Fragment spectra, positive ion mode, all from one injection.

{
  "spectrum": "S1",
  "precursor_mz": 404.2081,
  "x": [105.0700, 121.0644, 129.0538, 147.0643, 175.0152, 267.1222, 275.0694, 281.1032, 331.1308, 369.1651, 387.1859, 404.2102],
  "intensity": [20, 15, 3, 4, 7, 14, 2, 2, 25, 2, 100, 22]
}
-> Ion formula probably C22H30NO6+. Eluted at 0.6 min.

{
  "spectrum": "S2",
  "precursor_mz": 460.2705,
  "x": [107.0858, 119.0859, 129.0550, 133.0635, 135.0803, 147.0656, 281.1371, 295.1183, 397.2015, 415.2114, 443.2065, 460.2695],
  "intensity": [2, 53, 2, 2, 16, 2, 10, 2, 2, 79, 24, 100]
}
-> Ion formula probably C26H38NO6+. Estimated probability 0.59. Eluted at 0.8 min.
Peak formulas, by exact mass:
119.0859 C9H11+
135.0803 C9H11O+
281.1371 C15H21O5+
415.2114 C24H31O6+
460.2695 C26H38NO6+ precursor

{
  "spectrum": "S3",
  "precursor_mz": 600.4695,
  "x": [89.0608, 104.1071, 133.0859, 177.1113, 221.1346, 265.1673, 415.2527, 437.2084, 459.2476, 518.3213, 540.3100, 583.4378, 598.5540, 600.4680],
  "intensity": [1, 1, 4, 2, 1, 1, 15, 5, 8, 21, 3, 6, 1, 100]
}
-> The ion is C30H66NO10+. Eluted at 1.7 min.

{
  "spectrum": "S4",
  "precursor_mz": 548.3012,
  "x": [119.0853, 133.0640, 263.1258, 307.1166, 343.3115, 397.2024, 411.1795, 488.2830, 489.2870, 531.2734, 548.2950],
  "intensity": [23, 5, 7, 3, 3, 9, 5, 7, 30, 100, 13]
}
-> Ion formula probably C33H42NO6+. A better scan would help confirm this. Estimated probability 0.76. Eluted at 2.3 min.
Peak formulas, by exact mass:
119.0853 C9H11+
133.0640 C9H9O+
397.2024 C24H29O5+
411.1795 C24H27O6+
489.2870 C31H39NO4+•
531.2734 C33H39O6+
548.2950 C33H42NO6+ precursor

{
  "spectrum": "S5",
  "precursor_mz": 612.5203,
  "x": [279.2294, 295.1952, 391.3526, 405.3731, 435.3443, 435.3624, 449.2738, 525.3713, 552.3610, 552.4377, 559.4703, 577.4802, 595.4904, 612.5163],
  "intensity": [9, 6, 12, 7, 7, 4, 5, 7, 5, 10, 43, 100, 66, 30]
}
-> Likely formula C36H66O6 ([M+NH4]+, ion C36H70NO6+). Estimated probability 0.84. Eluted at 2.3 min.
Peak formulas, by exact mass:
405.3731 C27H49O2+
552.4377 C33H60O6+•
559.4703 C36H63O4+
577.4802 C36H65O5+
595.4904 C36H67O6+
612.5163 C36H70NO6+ precursor

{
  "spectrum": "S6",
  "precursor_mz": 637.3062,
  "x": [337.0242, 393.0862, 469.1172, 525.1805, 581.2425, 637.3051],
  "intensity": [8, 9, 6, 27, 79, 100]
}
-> Ion formula probably C33H51O8P2+. This ion alone may not settle the call. Estimated probability 0.76. Eluted at 2.7 min.
Peak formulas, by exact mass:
393.0862 C15H23O8P2+
469.1172 C21H27O8P2+
525.1805 C25H35O8P2+
581.2425 C29H43O8P2+
637.3051 C33H51O8P2+ precursor

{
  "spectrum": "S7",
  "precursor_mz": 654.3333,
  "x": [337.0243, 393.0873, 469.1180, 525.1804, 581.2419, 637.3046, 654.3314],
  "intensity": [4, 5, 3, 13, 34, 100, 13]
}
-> Tentatively CC(C)(C)c1ccc(OP2(=O)OCC3(CO2)COP(=O)(Oc2ccc(C(C)(C)C)cc2C(C)(C)C)OC3)c(C(C)(C)C)c1 (C33H50O8P2, [M+NH4]+). Estimated probability 0.63. Eluted at 2.7 min.
Structure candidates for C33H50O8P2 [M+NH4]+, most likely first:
0.63 CC(C)(C)c1ccc(OP2(=O)OCC3(CO2)COP(=O)(Oc2ccc(C(C)(C)C)cc2C(C)(C)C)OC3)c(C(C)(C)C)c1
0.37 not listed
Peak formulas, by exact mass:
393.0873 C15H23O8P2+
525.1804 C25H35O8P2+
581.2419 C29H43O8P2+
637.3046 C33H51O8P2+
654.3314 C33H54NO8P2+ precursor

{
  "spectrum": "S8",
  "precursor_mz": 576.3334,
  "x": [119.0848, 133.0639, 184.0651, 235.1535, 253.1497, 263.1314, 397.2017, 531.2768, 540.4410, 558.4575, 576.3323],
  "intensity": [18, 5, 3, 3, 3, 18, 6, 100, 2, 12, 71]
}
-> Losses from the precursor: C2H7N to 531.2768. Fragments with one fitting formula: 119.0848 C9H11+. No formula scored well. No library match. Eluted at 2.8 min.

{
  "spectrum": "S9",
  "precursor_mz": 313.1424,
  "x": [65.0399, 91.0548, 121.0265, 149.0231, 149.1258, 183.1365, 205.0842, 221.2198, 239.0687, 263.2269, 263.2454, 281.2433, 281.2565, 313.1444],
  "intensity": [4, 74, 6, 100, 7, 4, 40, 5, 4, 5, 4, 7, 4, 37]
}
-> [M+H]+ of C19H20O4; probably Benzyl butyl phthalate, CCCCOC(=O)c1ccccc1C(=O)OCc1ccccc1 or a near isomer. A better scan would help confirm this. Estimated probability 0.85. Eluted at 2.9 min.
Structure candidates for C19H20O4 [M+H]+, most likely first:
0.85 Benzyl butyl phthalate, CCCCOC(=O)c1ccccc1C(=O)OCc1ccccc1
0.15 not listed
Peak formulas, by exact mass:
91.0548 C7H7+
149.0231 C8H5O3+
313.1444 C19H21O4+ precursor

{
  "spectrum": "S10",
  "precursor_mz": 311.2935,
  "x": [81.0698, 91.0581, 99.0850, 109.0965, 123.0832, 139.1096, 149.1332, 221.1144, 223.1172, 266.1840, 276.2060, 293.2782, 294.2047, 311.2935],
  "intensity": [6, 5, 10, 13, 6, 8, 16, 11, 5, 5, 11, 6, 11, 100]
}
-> Ion formula probably C20H39O2+. Eluted at 3.0 min.

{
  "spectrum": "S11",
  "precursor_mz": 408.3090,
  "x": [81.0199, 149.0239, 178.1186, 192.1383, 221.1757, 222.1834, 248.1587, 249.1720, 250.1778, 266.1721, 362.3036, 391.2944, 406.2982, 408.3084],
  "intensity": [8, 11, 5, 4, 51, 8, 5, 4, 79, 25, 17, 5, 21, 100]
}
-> The ion is C24H42NO4+. A better scan would help confirm this. Eluted at 3.0 min.

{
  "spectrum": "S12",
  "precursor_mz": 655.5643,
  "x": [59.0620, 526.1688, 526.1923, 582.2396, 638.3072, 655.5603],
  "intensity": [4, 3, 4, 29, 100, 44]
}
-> Ion formula probably C38H75N2O6+. This ion alone may not settle the call. Much of the strong signal is not assigned to this ion. Eluted at 3.0 min.

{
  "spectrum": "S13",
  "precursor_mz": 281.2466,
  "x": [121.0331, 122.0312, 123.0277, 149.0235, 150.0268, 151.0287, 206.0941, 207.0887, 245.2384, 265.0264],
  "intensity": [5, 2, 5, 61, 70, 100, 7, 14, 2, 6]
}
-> Ion formula probably C18H33O2+. This ion alone may not settle the call. Much of the strong signal is not assigned to this ion. Eluted at 3.0 min.

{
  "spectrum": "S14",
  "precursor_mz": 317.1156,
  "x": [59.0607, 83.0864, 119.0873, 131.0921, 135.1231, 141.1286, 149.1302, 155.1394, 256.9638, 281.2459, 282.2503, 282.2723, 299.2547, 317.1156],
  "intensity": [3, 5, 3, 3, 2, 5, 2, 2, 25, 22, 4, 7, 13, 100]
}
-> Fragments with one fitting formula: 83.0864 C6H11+, 59.0607 C2H7N2+. No formula scored well. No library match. Eluted at 3.1 min.

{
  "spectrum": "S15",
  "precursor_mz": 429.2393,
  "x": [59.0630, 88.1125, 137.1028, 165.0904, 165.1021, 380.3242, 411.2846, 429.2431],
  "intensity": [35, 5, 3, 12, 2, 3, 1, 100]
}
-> Ion formula probably C24H38KO4+. This ion alone may not settle the call. Eluted at 3.4 min.

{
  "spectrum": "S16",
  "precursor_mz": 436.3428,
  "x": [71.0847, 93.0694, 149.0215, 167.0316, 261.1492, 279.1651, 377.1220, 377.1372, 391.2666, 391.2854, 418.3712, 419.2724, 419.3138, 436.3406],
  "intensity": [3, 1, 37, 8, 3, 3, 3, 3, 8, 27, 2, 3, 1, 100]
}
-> Ion formula probably C26H46NO4+. This spectrum alone may not be enough to confirm it. Eluted at 3.4 min.

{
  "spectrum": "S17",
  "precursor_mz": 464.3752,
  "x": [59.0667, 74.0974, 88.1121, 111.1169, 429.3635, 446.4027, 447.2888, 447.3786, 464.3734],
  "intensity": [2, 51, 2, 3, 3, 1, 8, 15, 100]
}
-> Fragments with one fitting formula: 111.1169 C8H15+, 74.0974 C4H12N+. Ranked ion formulas (unconfirmed): C28H50NO4+ 0.18. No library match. Eluted at 4.0 min.

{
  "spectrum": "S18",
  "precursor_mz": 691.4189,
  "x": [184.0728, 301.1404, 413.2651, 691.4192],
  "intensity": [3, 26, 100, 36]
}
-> Ion formula probably C40H60NaO8+. A better scan would help confirm this. Estimated probability 0.79. Eluted at 4.0 min.
Peak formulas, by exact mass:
301.1404 C16H22NaO4+
413.2651 C24H38NaO4+
691.4192 C40H60NaO8+ precursor

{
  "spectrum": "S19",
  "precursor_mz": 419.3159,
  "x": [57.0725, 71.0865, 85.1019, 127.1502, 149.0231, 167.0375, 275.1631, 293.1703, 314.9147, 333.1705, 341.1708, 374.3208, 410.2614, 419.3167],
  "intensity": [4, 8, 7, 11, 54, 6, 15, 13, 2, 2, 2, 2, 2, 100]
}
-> Likely formula C26H42O4 ([M+H]+, ion C26H43O4+). A better scan would help confirm this. Estimated probability 0.72. Eluted at 4.4 min.
Structure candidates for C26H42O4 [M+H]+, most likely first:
0.09 bis(4,5-dimethylheptyl) benzene-1,2-dicarboxylate, CCC(C)C(C)CCCOC(=O)c1ccccc1C(=O)OCCCC(C)C(C)CC
0.04 CCCCC(C)CCCOC(=O)c1ccccc1C(=O)OCCCCCCC(C)C
0.03 bis(4,6-dimethylheptan-2-yl) benzene-1,2-dicarboxylate, CC(C)CC(C)CC(C)OC(=O)c1ccccc1C(=O)OC(C)CC(C)CC(C)C
0.03 bis(4,5,5-trimethylhexyl) benzene-1,2-dicarboxylate, CC(CCCOC(=O)c1ccccc1C(=O)OCCCC(C)C(C)(C)C)C(C)(C)C
0.81 not listed
Peak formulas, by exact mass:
71.0865 C5H11+
85.1019 C6H13+
149.0231 C8H5O3+
275.1631 C17H23O3+
419.3167 C26H43O4+ precursor

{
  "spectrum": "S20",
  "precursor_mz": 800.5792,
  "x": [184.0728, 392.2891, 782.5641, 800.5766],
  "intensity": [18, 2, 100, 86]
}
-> Ion formula probably C44H83NO9P+. A better scan would help confirm this. Eluted at 4.5 min.

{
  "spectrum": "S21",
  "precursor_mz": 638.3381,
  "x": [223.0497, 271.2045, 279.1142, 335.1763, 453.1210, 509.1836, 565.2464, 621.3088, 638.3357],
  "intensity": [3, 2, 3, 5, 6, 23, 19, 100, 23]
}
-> Ion formula probably C33H54NO7P2+. Estimated probability 0.59. Eluted at 4.6 min.
Structure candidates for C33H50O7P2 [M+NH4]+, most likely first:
0.39 CC(C)(C)c1ccc(OP2OCC3(CO2)COP(=O)(Oc2ccc(C(C)(C)C)cc2C(C)(C)C)OC3)c(C(C)(C)C)c1
0.61 not listed
Peak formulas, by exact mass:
453.1210 C21H27O7P2+
509.1836 C25H35O7P2+
565.2464 C29H43O7P2+
621.3088 C33H51O7P2+
638.3357 C33H54NO7P2+ precursor

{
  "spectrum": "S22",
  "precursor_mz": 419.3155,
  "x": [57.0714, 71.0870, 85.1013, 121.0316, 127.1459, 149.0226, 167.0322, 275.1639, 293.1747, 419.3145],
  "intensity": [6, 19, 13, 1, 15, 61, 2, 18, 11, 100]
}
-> [M+H]+ of C26H42O4; probably Diisononyl phthalate, CC(C)CCCCCCOC(=O)c1ccccc1C(=O)OCCCCCCC(C)C or a near isomer. Class: Benzene and substituted derivatives. Estimated probability 0.76. Eluted at 4.7 min.
Structure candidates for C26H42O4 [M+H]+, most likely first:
0.76 Diisononyl phthalate, CC(C)CCCCCCOC(=O)c1ccccc1C(=O)OCCCCCCC(C)C
0.08 Bis(3,5,5-trimethylhexyl) phthalate, CC(CCOC(=O)c1ccccc1C(=O)OCCC(C)CC(C)(C)C)CC(C)(C)C
0.16 not listed
Peak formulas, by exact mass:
85.1013 C6H13+
149.0226 C8H5O3+
275.1639 C17H23O3+
293.1747 C17H25O4+
419.3145 C26H43O4+ precursor

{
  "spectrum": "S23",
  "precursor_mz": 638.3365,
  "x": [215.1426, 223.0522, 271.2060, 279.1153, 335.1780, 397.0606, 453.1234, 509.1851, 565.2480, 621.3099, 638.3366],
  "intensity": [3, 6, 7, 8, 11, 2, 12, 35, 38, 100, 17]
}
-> Ion formula probably C33H54NO7P2+. Estimated probability 0.59. Eluted at 4.8 min.
Structure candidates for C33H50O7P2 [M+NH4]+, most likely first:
0.39 CC(C)(C)c1ccc(OP2OCC3(CO2)COP(=O)(Oc2ccc(C(C)(C)C)cc2C(C)(C)C)OC3)c(C(C)(C)C)c1
0.61 not listed
Peak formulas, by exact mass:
223.0522 C11H12O3P+
271.2060 C19H27O+
453.1234 C21H27O7P2+
509.1851 C25H35O7P2+
565.2480 C29H43O7P2+
621.3099 C33H51O7P2+
638.3366 C33H54NO7P2+ precursor

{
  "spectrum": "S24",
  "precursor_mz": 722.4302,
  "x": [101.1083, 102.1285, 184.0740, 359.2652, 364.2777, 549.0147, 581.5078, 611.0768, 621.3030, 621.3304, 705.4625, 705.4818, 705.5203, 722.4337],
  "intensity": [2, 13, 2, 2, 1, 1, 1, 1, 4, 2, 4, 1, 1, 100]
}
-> Fragments with one fitting formula: 102.1285 C6H16N+, 101.1083 C5H13N2+. No formula scored well. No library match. Eluted at 5.0 min.

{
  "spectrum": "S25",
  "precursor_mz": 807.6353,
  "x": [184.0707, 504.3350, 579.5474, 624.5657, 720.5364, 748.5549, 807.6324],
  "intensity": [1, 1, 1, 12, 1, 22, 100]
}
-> The ion is C45H89N2NaO6P+. Eluted at 7.2 min.

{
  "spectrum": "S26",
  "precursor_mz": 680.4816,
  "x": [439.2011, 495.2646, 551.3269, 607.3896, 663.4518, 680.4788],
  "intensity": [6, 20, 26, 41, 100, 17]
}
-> Tentatively Tris(2,4-di-tert-butylphenyl)phosphate, CC(C)(C)c1ccc(OP(=O)(Oc2ccc(C(C)(C)C)cc2C(C)(C)C)Oc2ccc(C(C)(C)C)cc2C(C)(C)C)c(C(C)(C)C)c1 (C42H63O4P, [M+NH4]+). Estimated probability 0.59. Eluted at 7.6 min.
Structure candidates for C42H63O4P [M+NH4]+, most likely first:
0.59 Tris(2,4-di-tert-butylphenyl)phosphate, CC(C)(C)c1ccc(OP(=O)(Oc2ccc(C(C)(C)C)cc2C(C)(C)C)Oc2ccc(C(C)(C)C)cc2C(C)(C)C)c(C(C)(C)C)c1
0.04 tris(3,5-ditert-butylphenyl) phosphate, CC(C)(C)c1cc(OP(=O)(Oc2cc(C(C)(C)C)cc(C(C)(C)C)c2)Oc2cc(C(C)(C)C)cc(C(C)(C)C)c2)cc(C(C)(C)C)c1
0.37 not listed
Peak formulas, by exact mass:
439.2011 C26H32O4P+
495.2646 C30H40O4P+
551.3269 C34H48O4P+
607.3896 C38H56O4P+
663.4518 C42H64O4P+
680.4788 C42H67NO4P+ precursor

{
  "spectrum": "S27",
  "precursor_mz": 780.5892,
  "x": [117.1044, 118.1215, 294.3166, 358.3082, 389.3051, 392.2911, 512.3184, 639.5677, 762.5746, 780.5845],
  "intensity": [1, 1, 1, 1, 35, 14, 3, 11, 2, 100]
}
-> A weak lead: PE O-40:5, C45H82NO7P, [M+H]+. Estimated probability 0.52. Eluted at 7.6 min.
Peak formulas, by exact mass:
389.3051 C25H41O3+
392.2911 C20H43NO4P+
639.5677 C43H75O3+
780.5845 C45H83NO7P+ precursor

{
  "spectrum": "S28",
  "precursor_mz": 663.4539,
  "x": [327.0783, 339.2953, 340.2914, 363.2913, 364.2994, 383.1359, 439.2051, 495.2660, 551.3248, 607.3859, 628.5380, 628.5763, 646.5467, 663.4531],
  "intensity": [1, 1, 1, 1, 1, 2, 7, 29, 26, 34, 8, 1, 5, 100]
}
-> The ion is C42H64O4P+. A better scan would help confirm this. Eluted at 7.9 min.

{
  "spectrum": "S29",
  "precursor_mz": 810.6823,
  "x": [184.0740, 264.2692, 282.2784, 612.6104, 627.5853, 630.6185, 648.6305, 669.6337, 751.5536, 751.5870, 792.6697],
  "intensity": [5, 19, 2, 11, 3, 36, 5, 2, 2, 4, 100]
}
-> A weak lead: HexCer 42:2;O2, C48H91NO8, [M+H]+. Estimated probability 0.55. Eluted at 7.9 min.
Peak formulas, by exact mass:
264.2692 C18H34N+
612.6104 C42H78NO+
630.6185 C42H80NO2+
648.6305 C42H82NO3+
792.6697 C48H90NO7+

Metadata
This injection: method: positive mode QTOF lipidomics; run type: pooled QC
Study: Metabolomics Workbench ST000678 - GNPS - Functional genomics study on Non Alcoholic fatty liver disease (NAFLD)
Keywords: Metabolomics Workbench, ST000678, MS analysis
Repository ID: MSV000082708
